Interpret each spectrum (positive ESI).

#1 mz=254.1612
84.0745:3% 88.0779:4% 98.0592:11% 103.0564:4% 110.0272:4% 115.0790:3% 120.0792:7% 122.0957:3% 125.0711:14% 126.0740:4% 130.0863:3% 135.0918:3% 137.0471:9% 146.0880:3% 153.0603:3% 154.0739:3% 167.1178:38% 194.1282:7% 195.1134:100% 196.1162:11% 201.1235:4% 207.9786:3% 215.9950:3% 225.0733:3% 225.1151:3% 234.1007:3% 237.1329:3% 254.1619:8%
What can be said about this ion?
Tentatively Verpacamide A, NC(N)=NCCCC1NC(=O)C2CCCN2C1=O or a related isomer (C11H19N5O2, [M+H]+). Likely class: Carboxylic acids and derivatives. (p = 0.64). tR 35 s.
Candidates for C11H19N5O2 [M+H]+, with the chance of each: Verpacamide A, NC(N)=NCCCC1NC(=O)C2CCCN2C1=O: 0.64 | none of these: 0.36
Annotated peaks: 98.0592 = C5H8NO+ | 125.0711 = C6H9N2O+ | 167.1178 = C9H15N2O+ (loss of C2H5N3O) | 194.1282 = C10H16N3O+ (loss of CH4N2O) | 195.1134 = C10H15N2O2+ (loss of CH5N3) | 254.1619 = C11H20N5O2+ (precursor)

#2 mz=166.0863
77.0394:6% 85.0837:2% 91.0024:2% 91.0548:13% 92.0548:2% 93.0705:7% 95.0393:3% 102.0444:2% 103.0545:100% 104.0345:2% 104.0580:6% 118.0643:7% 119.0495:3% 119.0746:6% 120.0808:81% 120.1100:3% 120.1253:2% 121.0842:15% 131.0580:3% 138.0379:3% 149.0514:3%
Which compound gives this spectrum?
Tentatively Phenylalanine, NC(Cc1ccccc1)C(=O)O (C9H11NO2, [M+H]+). (p = 0.67). tR 36 s.
Candidates for C9H11NO2 [M+H]+, with the chance of each: Phenylalanine, NC(Cc1ccccc1)C(=O)O: 0.67 | none of these: 0.33
Annotated peaks: 77.0394 = C6H5+ (loss of C3H7NO2) | 91.0548 = C7H7+ (loss of C2H5NO2) | 93.0705 = C7H9+ (loss of C2H3NO2) | 103.0545 = C8H7+ (loss of CH5NO2) | 118.0643 = C8H8N+ (loss of CH4O2) | 120.0808 = C8H10N+ (loss of CH2O2)

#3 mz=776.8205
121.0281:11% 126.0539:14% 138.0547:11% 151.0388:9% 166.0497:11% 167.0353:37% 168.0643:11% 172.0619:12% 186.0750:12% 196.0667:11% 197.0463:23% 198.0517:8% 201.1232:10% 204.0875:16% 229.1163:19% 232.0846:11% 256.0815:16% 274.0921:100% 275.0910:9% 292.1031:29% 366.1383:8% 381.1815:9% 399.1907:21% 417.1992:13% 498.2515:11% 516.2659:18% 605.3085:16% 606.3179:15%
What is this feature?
No formula scored well. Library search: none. tR 58 s.

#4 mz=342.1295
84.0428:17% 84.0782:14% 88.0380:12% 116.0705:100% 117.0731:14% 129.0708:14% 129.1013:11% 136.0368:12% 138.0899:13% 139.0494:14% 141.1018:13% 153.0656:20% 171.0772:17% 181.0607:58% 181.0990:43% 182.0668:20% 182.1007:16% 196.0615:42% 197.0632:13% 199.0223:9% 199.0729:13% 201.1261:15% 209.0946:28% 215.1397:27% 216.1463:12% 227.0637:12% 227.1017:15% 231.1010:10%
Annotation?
Likely formula C14H19N3O7 ([M+H]+, ion C14H20N3O7+). A better scan would help confirm this. (p = 0.84). tR 52 s.
Candidates, with the chance of each: O=C(O)CC(NC(=O)C1CCC(=O)N1)C(=O)N1CCCC1C(=O)O as [M+H]+ (in silico): 0.13 | Glu-Asp-Pro, NC(CCC(=O)O)C(=O)NC(CC(=O)O)C(=O)N1CCCC1C(=O)O as [M+H-H2O]+: 0.04 | none of these: 0.83
Annotated peaks: 116.0705 = C5H10NO2+ | 129.0708 = C10H9+ | 129.1013 = C6H13N2O+ | 139.0494 = C6H7N2O2+ | 141.1018 = C7H13N2O+ | 153.0656 = C7H9N2O2+ | 171.0772 = C7H11N2O3+ | 181.0607 = C8H9N2O3+ | 196.0615 = C9H10NO4+ | 199.0729 = C8H11N2O4+ | 201.1261 = C12H15N3+• | 209.0946 = C13H11N3+• | 227.1017 = C10H15N2O4+

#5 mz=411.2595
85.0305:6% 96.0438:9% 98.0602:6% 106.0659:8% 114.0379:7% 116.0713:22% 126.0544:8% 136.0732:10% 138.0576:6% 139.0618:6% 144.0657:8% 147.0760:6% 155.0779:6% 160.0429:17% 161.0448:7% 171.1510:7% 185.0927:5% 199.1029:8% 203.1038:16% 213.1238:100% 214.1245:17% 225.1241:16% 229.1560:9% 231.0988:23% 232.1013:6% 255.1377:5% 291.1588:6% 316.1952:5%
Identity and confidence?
Tentatively CC(C)C(N)C(=O)NC(C(=O)N1CCCC1C(=O)N1CCCC1C(=O)O)C(C)C or a related isomer (C20H34N4O5, [M+H]+). Likely class: Polypeptides. (p = 0.66). tR 99 s.
Candidates for C20H34N4O5 [M+H]+, with the chance of each: CC(C)C(N)C(=O)NC(C(=O)N1CCCC1C(=O)N1CCCC1C(=O)O)C(C)C: 0.66 | none of these: 0.34
Annotated peaks: 96.0438 = C5H6NO+ | 98.0602 = C5H8NO+ | 106.0659 = C7H8N+ | 116.0713 = C5H10NO2+ | 126.0544 = C6H8NO2+ | 139.0618 = C5H7N4O+ | 144.0657 = C6H10NO3+ | 147.0760 = C5H11N2O3+ | 185.0927 = C8H13N2O3+ | 199.1029 = C4H15N4O5+ | 203.1038 = C8H15N2O4+ | 213.1238 = C10H17N2O3+ | 225.1241 = C11H17N2O3+ | 229.1560 = C11H21N2O3+ | 231.0988 = C9H15N2O5+ | 255.1377 = C17H19O2+ | 291.1588 = C17H23O4+

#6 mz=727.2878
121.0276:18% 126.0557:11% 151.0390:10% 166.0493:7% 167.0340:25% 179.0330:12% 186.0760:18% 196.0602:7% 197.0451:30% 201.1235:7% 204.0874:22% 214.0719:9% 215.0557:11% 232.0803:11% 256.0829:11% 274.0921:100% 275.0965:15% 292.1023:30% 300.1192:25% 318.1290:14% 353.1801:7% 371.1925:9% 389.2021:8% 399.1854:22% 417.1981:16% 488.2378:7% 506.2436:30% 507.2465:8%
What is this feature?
By mass alone: 126.0557 C6H8NO2+. No formula scored well. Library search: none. tR 46 s.

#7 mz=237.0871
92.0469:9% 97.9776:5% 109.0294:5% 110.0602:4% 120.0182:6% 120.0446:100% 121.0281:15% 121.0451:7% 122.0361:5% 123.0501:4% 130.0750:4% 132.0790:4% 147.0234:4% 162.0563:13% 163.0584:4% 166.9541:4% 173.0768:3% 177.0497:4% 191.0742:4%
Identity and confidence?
Likely 2-[(4-acetamidobenzoyl)amino]acetic acid, CC(=O)Nc1ccc(C(=O)NCC(=O)O)cc1 (C11H12N2O4, [M+H]+). Likely class: Benzene and substituted derivatives. (p = 0.73). tR 88 s.
Candidates for C11H12N2O4 [M+H]+, with the chance of each: 2-[(4-acetamidobenzoyl)amino]acetic acid, CC(=O)Nc1ccc(C(=O)NCC(=O)O)cc1: 0.73 | none of these: 0.27
Annotated peaks: 109.0294 = C6H5O2+ | 110.0602 = C6H8NO+ | 120.0446 = C7H6NO+ | 121.0281 = C7H5O2+ | 162.0563 = C9H8NO2+ (*C(=O)c1ccc(NC(C)=O)cc1)

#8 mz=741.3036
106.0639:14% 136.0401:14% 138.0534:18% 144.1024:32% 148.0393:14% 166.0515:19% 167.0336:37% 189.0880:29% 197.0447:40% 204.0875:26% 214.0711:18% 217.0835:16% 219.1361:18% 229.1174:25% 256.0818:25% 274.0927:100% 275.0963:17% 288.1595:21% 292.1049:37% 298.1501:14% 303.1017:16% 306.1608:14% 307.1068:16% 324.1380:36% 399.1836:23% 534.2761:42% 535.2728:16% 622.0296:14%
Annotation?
No formula scored well. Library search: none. tR 88 s.

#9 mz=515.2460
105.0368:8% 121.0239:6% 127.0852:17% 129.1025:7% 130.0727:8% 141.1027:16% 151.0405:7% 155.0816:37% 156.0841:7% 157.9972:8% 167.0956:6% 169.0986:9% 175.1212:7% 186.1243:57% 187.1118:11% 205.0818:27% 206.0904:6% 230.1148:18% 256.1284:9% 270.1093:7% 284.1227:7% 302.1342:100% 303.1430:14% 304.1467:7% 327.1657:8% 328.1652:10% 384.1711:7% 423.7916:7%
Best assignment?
Likely formula C21H34N6O9 ([M+H]+, ion C21H35N6O9+). Likely class: Carboxylic acids and derivatives. A better scan would help confirm this. (p = 0.89). tR 67 s.
Candidates for C21H34N6O9 [M+H]+, with the chance of each: CC(C)C(NC(=O)C(N)CC(N)=O)C(=O)N1CCCC1C(=O)NCC(=O)NC(CCC(=O)O)C(=O)O (in silico): 0.17 | none of these: 0.83
Annotated peaks: 121.0239 = C2H5N2O4+ | 129.1025 = C6H13N2O+ | 141.1027 = C7H13N2O+ | 155.0816 = C7H11N2O2+ | 169.0986 = C8H13N2O2+ | 186.1243 = C8H16N3O2+ | 187.1118 = C13H15O+ | 205.0818 = C7H13N2O5+ | 230.1148 = C9H16N3O4+ | 256.1284 = C11H18N3O4+ | 270.1093 = C11H16N3O5+ | 302.1342 = C12H20N3O6+ | 328.1652 = C18H22N3O3+ | 384.1711 = C12H26N5O9+

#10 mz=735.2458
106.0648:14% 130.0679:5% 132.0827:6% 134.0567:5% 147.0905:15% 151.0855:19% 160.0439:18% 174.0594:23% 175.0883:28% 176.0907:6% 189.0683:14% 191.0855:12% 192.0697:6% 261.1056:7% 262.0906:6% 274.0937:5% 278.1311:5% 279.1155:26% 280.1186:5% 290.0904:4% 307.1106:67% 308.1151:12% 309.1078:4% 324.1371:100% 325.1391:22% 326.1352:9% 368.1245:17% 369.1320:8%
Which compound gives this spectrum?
Best ion formula, uncertain: C32H43N6O10S2+. Likely class: Carboxylic acids and derivatives. (p = 0.89). tR 82 s.
Candidates for C16H21N3O5S [2M+H]+, with the chance of each: CC1(C)SC(C(NC(=O)C(N)c2ccccc2)C(=O)O)NC1C(=O)O: 0.30 | none of these: 0.70
Annotated peaks: 106.0648 = C7H8N+ | 130.0679 = C6H12NS+ | 134.0567 = C3H8N3O3+ | 160.0439 = C6H10NO2S+ | 174.0594 = C7H12NO2S+ | 192.0697 = C7H14NO3S+

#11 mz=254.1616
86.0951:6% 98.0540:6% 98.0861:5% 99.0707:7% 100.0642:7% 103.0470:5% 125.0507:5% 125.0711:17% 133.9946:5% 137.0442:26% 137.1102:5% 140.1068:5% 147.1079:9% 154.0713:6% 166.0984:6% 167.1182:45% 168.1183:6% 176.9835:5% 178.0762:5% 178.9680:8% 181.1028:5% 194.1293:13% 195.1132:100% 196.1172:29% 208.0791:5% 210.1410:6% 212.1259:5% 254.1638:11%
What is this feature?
Likely formula C11H19N5O2 ([M+H]+, ion C11H20N5O2+). Likely class: Carboxylic acids and derivatives. A better scan would help confirm this. (p = 0.88). tR 33 s.
Candidates for C11H19N5O2 [M+H]+, with the chance of each: Verpacamide A, NC(N)=NCCCC1NC(=O)C2CCCN2C1=O: 0.41 | none of these: 0.59
Annotated peaks: 125.0711 = C6H9N2O+ | 140.1068 = C8H14NO+ | 154.0713 = C5H8N5O+ | 166.0984 = C8H12N3O+ (loss of C3H8N2O) | 167.1182 = C9H15N2O+ (loss of C2H5N3O) | 194.1293 = C10H16N3O+ (loss of CH4N2O) | 195.1132 = C10H15N2O2+ (loss of CH5N3) | 254.1638 = C11H20N5O2+ (precursor)

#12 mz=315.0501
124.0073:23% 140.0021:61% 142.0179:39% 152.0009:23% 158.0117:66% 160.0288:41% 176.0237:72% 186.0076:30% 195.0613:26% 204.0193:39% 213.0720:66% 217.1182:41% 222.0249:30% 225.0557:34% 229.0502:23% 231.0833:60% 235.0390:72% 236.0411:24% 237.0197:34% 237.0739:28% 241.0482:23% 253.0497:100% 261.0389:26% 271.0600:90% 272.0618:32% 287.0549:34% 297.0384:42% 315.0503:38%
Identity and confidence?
Best ion formula, uncertain: C16H11O7+. A better scan would help confirm this. Some main peaks are unassigned, so the spectrum may be mixed. tR 24 s.

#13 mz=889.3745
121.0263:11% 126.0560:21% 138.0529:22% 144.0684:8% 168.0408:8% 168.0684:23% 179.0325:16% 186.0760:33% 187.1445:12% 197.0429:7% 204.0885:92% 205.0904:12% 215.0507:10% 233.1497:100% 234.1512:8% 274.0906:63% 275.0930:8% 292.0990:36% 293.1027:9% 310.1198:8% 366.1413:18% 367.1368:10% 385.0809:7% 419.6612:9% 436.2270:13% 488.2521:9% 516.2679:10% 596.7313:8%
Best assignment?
Best ion formula, uncertain: C35H61N4O22+. (p = 0.71). tR 62 s.
Annotated peaks: 121.0263 = C5H3N3O+• | 126.0560 = C6H8NO2+ | 168.0408 = C6H6N3O3+ | 168.0684 = C11H8N2+• | 179.0325 = C7H5N3O3+• | 186.0760 = C8H12NO4+ | 187.1445 = C9H19N2O2+ | 204.0885 = C8H14NO5+ | 233.1497 = C10H21N2O4+ | 310.1198 = C17H16N3O3+ | 366.1413 = C14H24NO10+ | 516.2679 = C21H42NO13+

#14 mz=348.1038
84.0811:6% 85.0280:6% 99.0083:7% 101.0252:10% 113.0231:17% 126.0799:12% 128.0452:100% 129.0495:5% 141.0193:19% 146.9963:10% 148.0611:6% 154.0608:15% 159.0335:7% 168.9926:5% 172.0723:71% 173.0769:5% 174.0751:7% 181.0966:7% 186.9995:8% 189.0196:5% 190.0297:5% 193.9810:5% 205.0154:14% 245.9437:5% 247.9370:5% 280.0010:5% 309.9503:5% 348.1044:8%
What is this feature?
[M+H]+ of C12H17N3O9; probably Cc1ncc([N+](=O)[O-])n1CCOC1OC(C(=O)O)C(O)C(O)C1O or a near isomer. Likely class: Organooxygen compounds. (p = 0.72). tR 26 s.
Candidates for C12H17N3O9 [M+H]+, with the chance of each: Cc1ncc([N+](=O)[O-])n1CCOC1OC(C(=O)O)C(O)C(O)C1O: 0.72 | none of these: 0.28
Annotated peaks: 84.0811 = C5H10N+ | 85.0280 = C4H5O2+ | 99.0083 = C4H3O3+ | 113.0231 = C5H5O3+ | 128.0452 = C4H6N3O2+ | 141.0193 = C6H5O4+ | 148.0611 = C5H10NO4+ | 154.0608 = C6H8N3O2+ | 172.0723 = C6H10N3O3+ | 181.0966 = C9H13N2O2+ | 186.9995 = C5H3N2O6+ | 348.1044 = C12H18N3O9+ (precursor)

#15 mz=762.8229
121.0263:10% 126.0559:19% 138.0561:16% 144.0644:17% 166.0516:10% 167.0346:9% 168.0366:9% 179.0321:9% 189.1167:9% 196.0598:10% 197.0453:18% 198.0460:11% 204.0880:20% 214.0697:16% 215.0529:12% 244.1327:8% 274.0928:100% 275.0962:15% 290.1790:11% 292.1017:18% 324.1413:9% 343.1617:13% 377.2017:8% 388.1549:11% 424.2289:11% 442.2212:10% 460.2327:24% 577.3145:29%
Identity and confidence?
By mass alone: 138.0561 C7H8NO2+, 126.0559 C6H8NO2+. No formula scored well. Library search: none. tR 80 s.

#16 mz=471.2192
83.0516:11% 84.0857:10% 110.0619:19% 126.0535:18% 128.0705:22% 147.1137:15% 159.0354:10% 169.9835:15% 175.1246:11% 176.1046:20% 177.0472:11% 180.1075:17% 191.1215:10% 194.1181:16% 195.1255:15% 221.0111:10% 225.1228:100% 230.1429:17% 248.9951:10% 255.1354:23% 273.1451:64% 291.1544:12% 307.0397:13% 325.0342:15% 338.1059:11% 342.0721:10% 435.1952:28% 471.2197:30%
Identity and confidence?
Best ion formula, uncertain: C18H35N2O12+. (p = 0.77). tR 16 s.
Annotated peaks: 128.0705 = C6H10NO2+ | 147.1137 = C6H15N2O2+ | 194.1181 = C11H16NO2+ | 195.1255 = C11H17NO2+• | 225.1228 = C11H17N2O3+ | 230.1429 = C14H18N2O+• | 255.1354 = C12H19N2O4+ | 273.1451 = C12H21N2O5+ | 291.1544 = C12H23N2O6+ | 338.1059 = C12H20NO10+ | 435.1952 = C18H31N2O10+ (loss of 2 H2O) | 471.2197 = C18H35N2O12+ (precursor)

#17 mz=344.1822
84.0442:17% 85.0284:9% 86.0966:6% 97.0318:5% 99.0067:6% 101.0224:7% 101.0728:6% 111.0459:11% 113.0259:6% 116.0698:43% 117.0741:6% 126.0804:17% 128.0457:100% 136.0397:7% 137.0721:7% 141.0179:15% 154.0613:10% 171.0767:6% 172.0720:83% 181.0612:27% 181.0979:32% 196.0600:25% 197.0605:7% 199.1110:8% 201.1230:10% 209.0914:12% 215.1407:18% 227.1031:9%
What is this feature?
Best ion formula, uncertain: C15H26N3O6+. A better scan would help confirm this. (p = 0.73). tR 50 s.
Candidates for C15H25N3O6 [M+H]+, with the chance of each: Glu-Val-Pro, CC(C)C(NC(=O)C(N)CCC(=O)O)C(=O)N1CCCC1C(=O)O: 0.13 | Glu-Pro-Val, CC(C)C(NC(=O)C1CCCN1C(=O)C(N)CCC(=O)O)C(=O)O: 0.03 | Asp-Ile-Pro, CCC(C)C(NC(=O)C(N)CC(=O)O)C(=O)N1CCCC1C(=O)O: 0.03 | none of these: 0.81
Annotated peaks: 84.0442 = C4H6NO+ | 85.0284 = C4H5O2+ | 86.0966 = C5H12N+ | 101.0224 = C4H5O3+ | 116.0698 = C5H10NO2+ | 128.0457 = C4H6N3O2+ | 136.0397 = C7H6NO2+ | 137.0721 = C7H9N2O+ | 141.0179 = C6H5O4+ | 154.0613 = C6H8N3O2+ | 171.0767 = C7H11N2O3+ | 172.0720 = C6H10N3O3+ | 181.0612 = C8H9N2O3+ | 181.0979 = C9H13N2O2+ | 196.0600 = C9H10NO4+ | 199.1110 = C14H15O+ | 201.1230 = C9H17N2O3+ | 209.0914 = C10H13N2O3+ | 215.1407 = C10H19N2O3+ | 227.1031 = C10H15N2O4+

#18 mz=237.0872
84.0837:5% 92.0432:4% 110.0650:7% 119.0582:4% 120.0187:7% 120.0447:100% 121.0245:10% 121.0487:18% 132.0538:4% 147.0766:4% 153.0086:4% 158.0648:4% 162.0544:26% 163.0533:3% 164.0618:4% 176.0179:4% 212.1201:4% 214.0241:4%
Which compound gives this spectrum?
Likely 2-[(4-acetamidobenzoyl)amino]acetic acid, CC(=O)Nc1ccc(C(=O)NCC(=O)O)cc1 (C11H12N2O4, [M+H]+). Likely class: Benzene and substituted derivatives. (p = 0.73). tR 89 s.
Candidates for C11H12N2O4 [M+H]+, with the chance of each: 2-[(4-acetamidobenzoyl)amino]acetic acid, CC(=O)Nc1ccc(C(=O)NCC(=O)O)cc1: 0.73 | none of these: 0.27
Annotated peaks: 120.0447 = C7H6NO+ | 121.0245 = C2H5N2O4+ | 162.0544 = C9H8NO2+ (*C(=O)c1ccc(NC(C)=O)cc1)

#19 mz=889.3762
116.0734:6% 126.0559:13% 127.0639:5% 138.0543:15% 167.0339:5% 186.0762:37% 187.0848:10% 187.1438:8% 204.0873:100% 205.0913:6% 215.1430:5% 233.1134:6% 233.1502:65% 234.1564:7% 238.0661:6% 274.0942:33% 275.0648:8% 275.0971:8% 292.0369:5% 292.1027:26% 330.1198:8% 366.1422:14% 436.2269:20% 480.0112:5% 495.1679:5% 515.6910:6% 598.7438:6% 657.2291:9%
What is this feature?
Best ion formula, uncertain: C35H61N4O22+. (p = 0.71). tR 69 s.
Annotated peaks: 126.0559 = C6H8NO2+ | 138.0543 = C7H8NO2+ | 167.0339 = C8H7O4+ | 186.0762 = C8H12NO4+ | 187.1438 = C9H19N2O2+ | 204.0873 = C8H14NO5+ | 215.1430 = C15H19O+ | 233.1134 = C9H17N2O5+ | 233.1502 = C10H21N2O4+ | 274.0942 = C11H16NO7+ | 275.0648 = C13H11N2O5+ | 292.1027 = C11H18NO8+ | 330.1198 = C14H20NO8+

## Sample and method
Organism: Mus musculus
Acquired on: impact
Genotype: ApoE knockout
Material: feces
Title: ApoE-Knockout Mice Hypoxia Antibiotics
